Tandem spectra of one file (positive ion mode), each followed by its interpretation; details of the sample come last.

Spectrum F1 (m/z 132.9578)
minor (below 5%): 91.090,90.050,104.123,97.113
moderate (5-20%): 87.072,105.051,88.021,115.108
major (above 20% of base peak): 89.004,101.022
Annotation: Likely inorganic or metal-containing ion. A better scan would help confirm this. (p = 0.65). tR 476 s.

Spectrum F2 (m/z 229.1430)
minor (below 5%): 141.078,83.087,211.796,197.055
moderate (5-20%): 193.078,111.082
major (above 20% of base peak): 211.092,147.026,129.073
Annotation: Composition C12H21O4+; not identified further. A better scan would help confirm this. Much of the strong signal is not assigned to this ion. tR 472 s.

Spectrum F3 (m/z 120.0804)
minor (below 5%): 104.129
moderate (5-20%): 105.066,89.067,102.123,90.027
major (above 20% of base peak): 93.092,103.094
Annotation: Ion formula probably C8H10N+. A better scan would help confirm this. Much of the strong signal is not assigned to this ion. tR 473 s.

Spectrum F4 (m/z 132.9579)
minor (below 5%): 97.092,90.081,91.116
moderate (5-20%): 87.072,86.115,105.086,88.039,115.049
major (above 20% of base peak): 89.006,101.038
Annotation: Likely inorganic or metal-containing ion. A better scan would help confirm this. (p = 0.67). tR 471 s.

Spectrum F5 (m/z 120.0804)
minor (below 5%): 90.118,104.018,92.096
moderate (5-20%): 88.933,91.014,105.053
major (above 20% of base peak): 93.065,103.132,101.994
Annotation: Composition C8H10N+; not identified further. A better scan would help confirm this. Much of the strong signal is not assigned to this ion. tR 472 s.

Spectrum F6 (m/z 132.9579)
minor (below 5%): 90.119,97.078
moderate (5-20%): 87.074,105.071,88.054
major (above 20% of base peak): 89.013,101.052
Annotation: Likely inorganic or metal-containing ion. A better scan would help confirm this. (p = 0.69). tR 473 s.

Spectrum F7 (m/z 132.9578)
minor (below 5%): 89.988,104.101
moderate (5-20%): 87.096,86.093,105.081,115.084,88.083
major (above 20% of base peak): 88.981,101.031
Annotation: Likely inorganic or metal-containing ion. A better scan would help confirm this. (p = 0.69). tR 479 s.

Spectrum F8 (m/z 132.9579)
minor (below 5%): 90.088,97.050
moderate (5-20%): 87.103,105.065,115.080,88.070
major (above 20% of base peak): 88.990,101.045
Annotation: Likely inorganic or metal-containing ion. A better scan would help confirm this. (p = 0.69). tR 470 s.

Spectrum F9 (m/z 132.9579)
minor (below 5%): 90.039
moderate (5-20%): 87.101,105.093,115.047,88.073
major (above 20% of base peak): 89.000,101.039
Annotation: Likely inorganic or metal-containing ion. A better scan would help confirm this. (p = 0.68). tR 472 s.

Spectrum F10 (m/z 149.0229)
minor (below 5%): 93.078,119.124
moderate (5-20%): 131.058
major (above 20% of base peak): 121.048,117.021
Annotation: Ion formula probably C8H5O3+. A better scan would help confirm this. Much of the strong signal is not assigned to this ion. tR 470 s.

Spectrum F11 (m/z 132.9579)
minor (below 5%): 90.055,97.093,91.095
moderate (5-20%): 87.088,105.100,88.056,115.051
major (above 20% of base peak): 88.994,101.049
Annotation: Likely inorganic or metal-containing ion. A better scan would help confirm this. (p = 0.70). tR 474 s.

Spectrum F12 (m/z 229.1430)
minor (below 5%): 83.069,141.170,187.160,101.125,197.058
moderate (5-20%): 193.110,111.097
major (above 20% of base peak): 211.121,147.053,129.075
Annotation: Composition C12H21O4+; not identified further. A better scan would help confirm this. Much of the strong signal is not assigned to this ion. tR 471 s.

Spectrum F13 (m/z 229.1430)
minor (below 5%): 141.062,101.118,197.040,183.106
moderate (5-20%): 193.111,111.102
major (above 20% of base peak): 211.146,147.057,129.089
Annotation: Ion formula probably C12H21O4+. A better scan would help confirm this. Much of the strong signal is not assigned to this ion. tR 475 s.

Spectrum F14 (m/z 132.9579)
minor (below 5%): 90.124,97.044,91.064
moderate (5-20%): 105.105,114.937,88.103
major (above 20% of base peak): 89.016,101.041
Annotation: Likely inorganic or metal-containing ion. A better scan would help confirm this. (p = 0.68). tR 478 s.

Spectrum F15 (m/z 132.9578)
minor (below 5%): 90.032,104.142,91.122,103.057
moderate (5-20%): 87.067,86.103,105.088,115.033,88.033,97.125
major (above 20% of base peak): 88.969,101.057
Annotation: Likely inorganic or metal-containing ion. A better scan would help confirm this. (p = 0.64). tR 482 s.

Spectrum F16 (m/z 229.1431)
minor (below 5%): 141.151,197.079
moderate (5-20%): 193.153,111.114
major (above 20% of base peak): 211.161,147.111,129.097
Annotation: Ion formula probably C12H21O4+. A better scan would help confirm this. Much of the strong signal is not assigned to this ion. tR 496 s.

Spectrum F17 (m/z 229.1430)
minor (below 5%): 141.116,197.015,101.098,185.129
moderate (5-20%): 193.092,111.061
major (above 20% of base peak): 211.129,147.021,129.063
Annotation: Ion formula probably C12H21O4+. A better scan would help confirm this. tR 494 s.

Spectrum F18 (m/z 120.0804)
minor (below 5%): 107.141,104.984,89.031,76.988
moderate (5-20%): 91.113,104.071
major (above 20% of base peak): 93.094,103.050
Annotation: Ion formula probably C8H10N+. A better scan would help confirm this. Much of the strong signal is not assigned to this ion. tR 493 s.

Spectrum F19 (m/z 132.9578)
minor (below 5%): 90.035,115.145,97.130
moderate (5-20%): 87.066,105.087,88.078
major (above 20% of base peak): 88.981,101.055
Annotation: Likely inorganic or metal-containing ion. A better scan would help confirm this. (p = 0.70). tR 477 s.

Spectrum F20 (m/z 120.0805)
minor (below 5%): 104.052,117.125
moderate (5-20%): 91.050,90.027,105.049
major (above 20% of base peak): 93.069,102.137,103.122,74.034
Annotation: Losses from the precursor: HCN to 93.069. Ion formula probably C8H10N+. Much of the strong signal is not assigned to this ion. tR 496 s.

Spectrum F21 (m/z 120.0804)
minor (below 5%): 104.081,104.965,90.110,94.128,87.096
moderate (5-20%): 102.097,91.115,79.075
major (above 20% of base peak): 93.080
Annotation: Ion formula probably C8H10N+. A better scan would help confirm this. Much of the strong signal is not assigned to this ion. tR 494 s.

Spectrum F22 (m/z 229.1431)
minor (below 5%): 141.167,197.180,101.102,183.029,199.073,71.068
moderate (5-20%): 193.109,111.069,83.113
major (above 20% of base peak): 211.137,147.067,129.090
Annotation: Ion formula probably C12H21O4+. A better scan would help confirm this. Much of the strong signal is not assigned to this ion. tR 495 s.

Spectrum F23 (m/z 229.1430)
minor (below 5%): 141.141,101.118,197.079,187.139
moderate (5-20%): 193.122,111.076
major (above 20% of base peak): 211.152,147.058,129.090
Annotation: Losses from the precursor: 2 H2O to 193.122. Composition C12H21O4+; not identified further. A better scan would help confirm this. Much of the strong signal is not assigned to this ion. tR 473 s.

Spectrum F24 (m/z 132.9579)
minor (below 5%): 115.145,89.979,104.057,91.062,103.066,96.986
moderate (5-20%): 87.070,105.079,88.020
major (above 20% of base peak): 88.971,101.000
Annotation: Likely inorganic or metal-containing ion. A better scan would help confirm this. (p = 0.69). tR 483 s.

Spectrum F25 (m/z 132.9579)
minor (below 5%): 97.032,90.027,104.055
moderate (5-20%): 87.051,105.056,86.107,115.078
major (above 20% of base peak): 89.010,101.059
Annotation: Likely inorganic or metal-containing ion. A better scan would help confirm this. (p = 0.65). tR 481 s.

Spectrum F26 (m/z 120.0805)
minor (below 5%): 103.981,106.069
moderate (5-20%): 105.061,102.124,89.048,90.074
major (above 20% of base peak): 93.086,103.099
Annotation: Ion formula probably C8H10N+. A better scan would help confirm this. Much of the strong signal is not assigned to this ion. tR 495 s.

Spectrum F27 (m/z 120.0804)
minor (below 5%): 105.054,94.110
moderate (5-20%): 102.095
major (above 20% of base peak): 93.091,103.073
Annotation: Ion formula probably C8H10N+. A better scan would help confirm this. Much of the strong signal is not assigned to this ion. tR 475 s.

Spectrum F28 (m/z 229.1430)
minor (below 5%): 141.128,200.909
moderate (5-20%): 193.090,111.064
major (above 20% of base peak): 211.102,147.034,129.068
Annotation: Ion formula probably C12H21O4+. A better scan would help confirm this. Much of the strong signal is not assigned to this ion. tR 470 s.

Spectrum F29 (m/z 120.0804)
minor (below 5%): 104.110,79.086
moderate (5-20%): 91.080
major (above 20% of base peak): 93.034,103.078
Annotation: Ion formula probably C8H10N+. A better scan would help confirm this. Much of the strong signal is not assigned to this ion. tR 486 s.

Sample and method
Organism or sample type: Homo sapiens
Instrument: LTQ Orbitrap Velos (Thermo Scientific)
Material: maternal plasma
Study: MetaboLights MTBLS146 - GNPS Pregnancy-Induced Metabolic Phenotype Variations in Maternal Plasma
Keywords: Homo sapiens
